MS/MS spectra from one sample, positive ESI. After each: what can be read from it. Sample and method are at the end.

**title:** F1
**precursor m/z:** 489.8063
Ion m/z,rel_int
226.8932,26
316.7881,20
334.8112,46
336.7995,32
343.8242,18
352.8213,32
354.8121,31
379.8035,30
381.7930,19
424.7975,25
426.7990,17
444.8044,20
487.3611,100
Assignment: Reads as inorganic or metal-containing ion. Retention time: 10.4 min.

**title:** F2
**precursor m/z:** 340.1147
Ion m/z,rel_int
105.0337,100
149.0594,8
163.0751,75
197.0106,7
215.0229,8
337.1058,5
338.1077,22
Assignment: Ranked ion formulas (unconfirmed): C14H18N3O7+ 0.44. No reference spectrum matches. Retention time: 5.9 min.

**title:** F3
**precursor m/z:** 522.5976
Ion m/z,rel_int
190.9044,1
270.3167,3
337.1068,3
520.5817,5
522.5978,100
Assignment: Ion formula C36H76N+; adduct and structure open. Retention time: 10.4 min.

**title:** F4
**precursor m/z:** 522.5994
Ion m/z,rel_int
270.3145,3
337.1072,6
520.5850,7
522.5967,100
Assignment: Ion formula C36H76N+; adduct and structure open. Retention time: 8.8 min.

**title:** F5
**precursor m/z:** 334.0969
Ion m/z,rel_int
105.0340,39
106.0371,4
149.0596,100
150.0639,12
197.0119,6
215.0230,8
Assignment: No formula scored well. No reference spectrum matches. Retention time: 7.7 min.

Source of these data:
Acquired on: maXis
Study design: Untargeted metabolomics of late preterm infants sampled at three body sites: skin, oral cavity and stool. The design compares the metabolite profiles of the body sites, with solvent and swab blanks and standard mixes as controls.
Method: C18 RP-UPLC maXis Impact positive mode
Run type: blank
